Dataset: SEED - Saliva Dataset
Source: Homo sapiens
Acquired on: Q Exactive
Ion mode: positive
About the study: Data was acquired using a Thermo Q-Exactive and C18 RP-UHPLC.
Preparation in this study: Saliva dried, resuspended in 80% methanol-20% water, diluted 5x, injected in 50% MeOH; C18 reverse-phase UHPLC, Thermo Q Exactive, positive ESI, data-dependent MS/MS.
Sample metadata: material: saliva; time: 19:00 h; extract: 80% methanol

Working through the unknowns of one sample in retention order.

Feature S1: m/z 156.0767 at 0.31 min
MZ 70.0655 INT 36; MZ 83.0605 INT 40; MZ 93.0447 INT 24; MZ 95.0604 INT 223 (C5H7N2+ loss of CH3NO2); MZ 109.0760 INT 57; MZ 110.0713 INT 1000 (C5H8N3+ histidine immonium); MZ 111.0747 INT 26; MZ 137.0709 INT 273; MZ 138.0749 INT 33; MZ 139.0865 INT 37; MZ 156.0762 INT 161 (C6H10N3O2+ (precursor))
-> Likely histidine, NC(Cc1c[nH]cn1)C(=O)O (C6H9N3O2, [M+H]+). Likely class: Carboxylic acids and derivatives. Confidence 0.83.
Chance of each structure for C6H9N3O2 [M+H]+: histidine, NC(Cc1c[nH]cn1)C(=O)O, p=83% | something else, p=17%

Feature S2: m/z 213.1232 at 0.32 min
MZ 70.0654 INT 1000 (C4H8N+); MZ 116.0705 INT 274 (C5H10NO2+ loss of C5H7NO); MZ 213.1232 INT 299 (C10H17N2O3+ (precursor))
-> Likely Pro-Pro, O=C(O)C1CCCN1C(=O)C1CCCN1 or a close isomer (C10H16N2O3, [M+H]+). Likely class: Carboxylic acids and derivatives. Confidence 0.74.
Chance of each structure for C10H16N2O3 [M+H]+: Pro-Pro, O=C(O)C1CCCN1C(=O)C1CCCN1, p=74% | something else, p=26%

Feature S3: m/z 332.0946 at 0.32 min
MZ 60.0448 INT 98 (C2H6NO+); MZ 70.0654 INT 643 (C4H8N+); MZ 84.0445 INT 146 (C4H6NO+); MZ 84.0807 INT 141 (C5H10N+); MZ 106.0498 INT 91 (C3H8NO3+); MZ 110.0713 INT 1000; MZ 116.0706 INT 159 (C5H10NO2+); MZ 129.1022 INT 256; MZ 130.0499 INT 84 (C5H8NO3+); MZ 143.0313 INT 104 (C4H8NaO4+); MZ 147.0768 INT 107; MZ 154.9415 INT 134; MZ 157.0972 INT 89; MZ 172.9525 INT 216; MZ 185.0923 INT 45; MZ 186.1239 INT 93; MZ 211.0581 INT 85 (C8H12NaO5+); MZ 226.0686 INT 121 (C8H13NNaO5+); MZ 244.1283 INT 125; MZ 245.1125 INT 88; MZ 252.9181 INT 268; MZ 270.9285 INT 139; MZ 272.0748 INT 159 (C9H15NNaO7+ loss of C2H4O2); MZ 296.0736 INT 147; MZ 313.1492 INT 45; MZ 314.0838 INT 927 (C11H17NNaO8+ loss of H2O); MZ 315.0865 INT 78; MZ 332.0945 INT 681 (C11H19NNaO9+ (precursor))
-> Likely formula C11H19NO9 ([M+Na]+, ion C11H19NNaO9+). Confidence 0.94.
Chance of each structure for C11H19NO9 [M+Na]+: N-acetylneuraminate, CC(=O)NC1C(O)CC(O)(C(=O)O)OC1C(O)C(O)CO, p=25% | CC(=O)N(O)C1C(O)CC(O)(C(=O)O)OC1CC(O)CO, p=7% | CC(=O)NC(O)(CC(=O)C(=O)O)CC(O)C(O)C(O)CO, p=5% | CC(=O)NC1C(O)CC(O)(C(=O)O)OC(C(O)CO)C1O, p=5% | something else, p=58%

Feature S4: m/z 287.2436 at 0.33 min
MZ 70.0655 INT 130 (C4H8N+); MZ 81.0337 INT 21; MZ 84.0446 INT 41 (C4H6NO+); MZ 84.0808 INT 69 (C5H10N+); MZ 100.0757 INT 1000 (C5H10NO+ (piece *CCCNC(C)=O)); MZ 116.0708 INT 68 (C5H10NO2+); MZ 129.1024 INT 54 (C6H13N2O+ (piece *CNCCCNC(C)=O)); MZ 171.1492 INT 829 (C9H19N2O+ (piece *CCCCNCCCNC(C)=O)); MZ 172.1526 INT 38; MZ 270.0976 INT 54; MZ 287.2434 INT 172 (C14H31N4O2+ (precursor))
-> Likely N1,N12-Diacetylspermine, CC(=O)NCCCNCCCCNCCCNC(C)=O (C14H30N4O2, [M+H]+). Confidence 0.72.
Chance of each structure for C14H30N4O2 [M+H]+: N1,N12-Diacetylspermine, CC(=O)NCCCNCCCCNCCCNC(C)=O, p=72% | something else, p=28%

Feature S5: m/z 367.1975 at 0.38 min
MZ 70.0654 INT 749 (C4H8N+); MZ 98.0599 INT 22; MZ 116.0705 INT 88 (C5H10NO2+); MZ 126.0549 INT 32; MZ 127.0865 INT 1000 (C6H11N2O+); MZ 128.0900 INT 28; MZ 155.0815 INT 794 (C7H11N2O2+); MZ 156.0854 INT 27; MZ 173.0921 INT 35; MZ 195.1127 INT 25; MZ 213.1233 INT 569 (C10H17N2O3+); MZ 214.1266 INT 32; MZ 224.1393 INT 26; MZ 252.1340 INT 189 (C12H18N3O3+); MZ 270.1447 INT 36; MZ 367.1975 INT 82 (C17H27N4O5+ (precursor))
-> [M+H]+ of C17H26N4O5; a weak lead is NCC(=O)N1CCCC1C(=O)N1CCCC1C(=O)N1CCCC1C(=O)O or something close to it. Likely class: Polypeptides. Confidence 0.65.
Chance of each structure for C17H26N4O5 [M+H]+: NCC(=O)N1CCCC1C(=O)N1CCCC1C(=O)N1CCCC1C(=O)O, p=65% | something else, p=35%

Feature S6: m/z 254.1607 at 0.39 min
MZ 70.0654 INT 83 (C4H8N+); MZ 98.0599 INT 26; MZ 112.0870 INT 20; MZ 125.0708 INT 39; MZ 140.0819 INT 33; MZ 151.1230 INT 21; MZ 157.1085 INT 37; MZ 166.1336 INT 26; MZ 167.1178 INT 96 (C9H15N2O+ loss of C2H5N3O); MZ 194.1288 INT 233 (C10H16N3O+ loss of CH4N2O); MZ 195.1127 INT 1000 (C10H15N2O2+ loss of CH5N3); MZ 196.1163 INT 50; MZ 237.1346 INT 86 (C11H17N4O2+ loss of NH3); MZ 254.1610 INT 969 (C11H20N5O2+ (precursor))
-> [M+H]+ of C11H19N5O2; a weak lead is Verpacamide A, NC(N)=NCCCC1NC(=O)C2CCCN2C1=O or something close to it. Likely class: Carboxylic acids and derivatives. Confidence 0.60.
Chance of each structure for C11H19N5O2 [M+H]+: Verpacamide A, NC(N)=NCCCC1NC(=O)C2CCCN2C1=O, p=60% | something else, p=40%

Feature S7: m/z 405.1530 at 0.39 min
MZ 70.0655 INT 71 (C4H8N+); MZ 84.0445 INT 13 (C4H6NO+); MZ 84.0807 INT 19 (C5H10N+); MZ 110.0709 INT 6 (C5H8N3+); MZ 116.0708 INT 6 (C5H10NO2+); MZ 129.1022 INT 8 (C6H13N2O+); MZ 308.1002 INT 120 (C12H19KN3O4+ loss of C5H7NO); MZ 405.1532 INT 1000 (C17H26KN4O5+ (precursor))
-> [M+K]+ of C17H26N4O5; a weak lead is NCC(=O)N1CCCC1C(=O)N1CCCC1C(=O)N1CCCC1C(=O)O or something close to it. Likely class: Polypeptides. Another ion of the same compound would help confirm this. Confidence 0.55.

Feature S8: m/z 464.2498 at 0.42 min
MZ 70.0654 INT 1000 (C4H8N+); MZ 71.0686 INT 25; MZ 98.0601 INT 513 (C5H8NO+); MZ 126.0549 INT 649 (C6H8NO2+); MZ 127.0865 INT 25; MZ 151.1230 INT 23; MZ 155.0814 INT 28; MZ 167.1179 INT 145 (C9H15N2O+); MZ 173.0920 INT 894 (C7H13N2O3+); MZ 174.0958 INT 37; MZ 195.1127 INT 285 (C10H15N2O2+); MZ 270.1445 INT 894 (C12H20N3O4+); MZ 271.1478 INT 62; MZ 367.1973 INT 288 (C17H27N4O5+ loss of C5H7NO); MZ 368.1991 INT 23; MZ 464.2502 INT 329 (C22H34N5O6+ (precursor))
-> Likely O=C(O)CNC(=O)C1CCCN1C(=O)C1CCCN1C(=O)C1CCCN1C(=O)C1CCCN1 or a close isomer (C22H33N5O6, [M+H]+). Likely class: Polypeptides. Confidence 0.74.
Chance of each structure for C22H33N5O6 [M+H]+: O=C(O)CNC(=O)C1CCCN1C(=O)C1CCCN1C(=O)C1CCCN1C(=O)C1CCCN1, p=74% | something else, p=26%

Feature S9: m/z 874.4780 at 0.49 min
MZ 70.0654 INT 673 (C4H8N+); MZ 84.0809 INT 35; MZ 98.0601 INT 138 (C5H8NO+); MZ 126.0550 INT 207 (C6H8NO2+); MZ 127.0866 INT 761 (C6H11N2O+); MZ 128.0901 INT 25; MZ 129.1022 INT 222 (C6H13N2O+); MZ 147.0762 INT 65 (C5H11N2O3+); MZ 155.0815 INT 1000 (C7H11N2O2+); MZ 156.0850 INT 32; MZ 167.1179 INT 73 (C9H15N2O+); MZ 186.1236 INT 108 (C8H16N3O2+); MZ 195.1129 INT 104 (C10H15N2O2+); MZ 224.1386 INT 50 (C11H18N3O2+); MZ 234.1228 INT 39; MZ 244.1291 INT 138 (C10H18N3O4+); MZ 252.1341 INT 246 (C12H18N3O3+); MZ 283.1765 INT 139 (C13H23N4O3+); MZ 349.1866 INT 92; MZ 380.2294 INT 195; MZ 477.2834 INT 64
-> Likely formula C40H63N11O11 ([M+H]+, ion C40H64N11O11+). Likely class: Polypeptides. Confidence 0.86.
Chance of each structure for C40H63N11O11 [M+H]+: NCCCCC(NC(=O)CNC(=O)C1CCCN1C(=O)C1CCCN1C(=O)C1CCCN1C(=O)C1CCCN1C(=O)CN)C(=O)N1CCCC1C(=O)NC(CCC(N)=O)C(=O)O (in silico), p=14% | something else, p=86%

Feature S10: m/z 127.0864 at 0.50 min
MZ 70.0655 INT 1000 (C4H8N+ loss of C2H3NO); MZ 71.0687 INT 24; MZ 110.0238 INT 32; MZ 127.0867 INT 23 (C6H11N2O+ (precursor))
-> Likely formula C6H10N2O ([M+H]+, ion C6H11N2O+). Confidence 0.71.
Chance of each structure for C6H10N2O [M+H]+: 2,3,5,6,7,7a-hexahydropyrrolo[1,2-c]imidazol-1-one, O=C1NCN2CCCC12, p=7% | 2-amino-1-(2,5-dihydropyrrol-1-yl)ethanone, NCC(=O)N1CC=CC1, p=4% | something else, p=89%

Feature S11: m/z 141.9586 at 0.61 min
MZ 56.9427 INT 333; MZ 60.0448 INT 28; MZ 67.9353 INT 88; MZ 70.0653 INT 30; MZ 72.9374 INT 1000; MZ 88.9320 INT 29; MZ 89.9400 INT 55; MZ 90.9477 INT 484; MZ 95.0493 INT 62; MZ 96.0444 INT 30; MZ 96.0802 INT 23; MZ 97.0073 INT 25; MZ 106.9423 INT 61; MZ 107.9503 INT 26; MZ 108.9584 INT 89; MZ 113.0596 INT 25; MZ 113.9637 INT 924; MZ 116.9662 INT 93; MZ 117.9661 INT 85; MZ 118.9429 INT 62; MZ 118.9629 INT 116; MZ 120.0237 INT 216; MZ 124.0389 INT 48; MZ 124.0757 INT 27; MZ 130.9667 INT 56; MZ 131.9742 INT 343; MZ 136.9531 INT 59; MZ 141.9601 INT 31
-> Reads as inorganic or metal-containing ion. Confidence 0.80.

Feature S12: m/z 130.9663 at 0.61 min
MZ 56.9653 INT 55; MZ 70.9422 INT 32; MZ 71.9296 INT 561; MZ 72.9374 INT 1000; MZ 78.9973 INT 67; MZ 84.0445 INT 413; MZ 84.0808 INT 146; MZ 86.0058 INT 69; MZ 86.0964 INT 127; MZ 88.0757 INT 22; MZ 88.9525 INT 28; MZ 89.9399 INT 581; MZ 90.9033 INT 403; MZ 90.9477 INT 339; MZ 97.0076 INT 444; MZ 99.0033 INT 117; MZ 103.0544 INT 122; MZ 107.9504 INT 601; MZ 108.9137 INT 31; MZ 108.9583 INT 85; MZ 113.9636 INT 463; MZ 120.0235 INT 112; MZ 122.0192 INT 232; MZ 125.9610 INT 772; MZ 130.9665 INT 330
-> Probably not a sample metabolite as such: iron adduct ion, FeC2H5NO2+. Confidence 0.97.

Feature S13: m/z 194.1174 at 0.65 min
MZ 58.0656 INT 200 (C3H8N+); MZ 70.0655 INT 133 (C4H8N+); MZ 89.0600 INT 14; MZ 98.0599 INT 63 (C5H8NO+ loss of C6H8O); MZ 107.0490 INT 26 (C7H7O+ loss of C4H9NO); MZ 121.0649 INT 14; MZ 126.0547 INT 20; MZ 135.0441 INT 634 (C8H7O2+ loss of C3H9N); MZ 170.9136 INT 57; MZ 188.9247 INT 161; MZ 194.1175 INT 1000 (C11H16NO2+ (precursor))
-> [M]+ of C11H16NO2; a weak lead is (4-carboxyphenyl)methyl-trimethylazanium, C[N+](C)(C)Cc1ccc(C(=O)O)cc1 or something close to it. Confidence 0.51.
Chance of each structure for C11H16NO2 [M]+: (4-carboxyphenyl)methyl-trimethylazanium, C[N+](C)(C)Cc1ccc(C(=O)O)cc1, p=38% | (3-carboxyphenyl)methyl-trimethylazanium, C[N+](C)(C)Cc1cccc(C(=O)O)c1, p=3% | something else, p=59%

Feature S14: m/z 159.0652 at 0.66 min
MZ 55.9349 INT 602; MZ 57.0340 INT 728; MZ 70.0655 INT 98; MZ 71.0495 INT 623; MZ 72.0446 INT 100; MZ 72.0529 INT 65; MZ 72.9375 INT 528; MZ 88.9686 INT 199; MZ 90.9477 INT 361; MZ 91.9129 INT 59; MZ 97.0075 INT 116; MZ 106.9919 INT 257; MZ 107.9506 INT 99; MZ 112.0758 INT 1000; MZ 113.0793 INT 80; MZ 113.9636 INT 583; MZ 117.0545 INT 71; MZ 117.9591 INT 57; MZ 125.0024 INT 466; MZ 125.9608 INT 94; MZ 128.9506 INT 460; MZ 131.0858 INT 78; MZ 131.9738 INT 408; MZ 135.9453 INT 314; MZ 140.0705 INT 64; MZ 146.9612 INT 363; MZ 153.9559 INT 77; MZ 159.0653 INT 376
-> Ion formula probably C7H11O4+. Some main peaks are unassigned, so the spectrum may be mixed.

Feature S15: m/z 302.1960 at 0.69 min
MZ 62.0605 INT 69 (C2H8NO+); MZ 70.0655 INT 100 (C4H8N+); MZ 81.0702 INT 75 (C6H9+); MZ 102.0913 INT 1000 (C5H12NO+); MZ 110.0713 INT 85; MZ 123.1168 INT 304 (C9H15+); MZ 128.1070 INT 65 (C7H14NO+); MZ 204.0647 INT 21; MZ 302.1959 INT 485 (C15H28NO5+ (precursor))
-> Tentatively CC1(C)CC(OC(=O)CCC(=O)O)CC(C)(C)N1CCO (C15H27NO5, [M+H]+). Confidence 0.63.
Chance of each structure for C15H27NO5 [M+H]+: CC1(C)CC(OC(=O)CCC(=O)O)CC(C)(C)N1CCO, p=63% | CC1(C)CC(O)CC(C)(C)N1CCOC(=O)CCC(=O)O, p=5% | CCON1C(C)(C)CC(OC(=O)CCC(=O)O)CC1(C)C, p=4% | CC(O)N1C(C)(C)CC(OC(=O)CCC(=O)O)CC1(C)C, p=3% | something else, p=25%
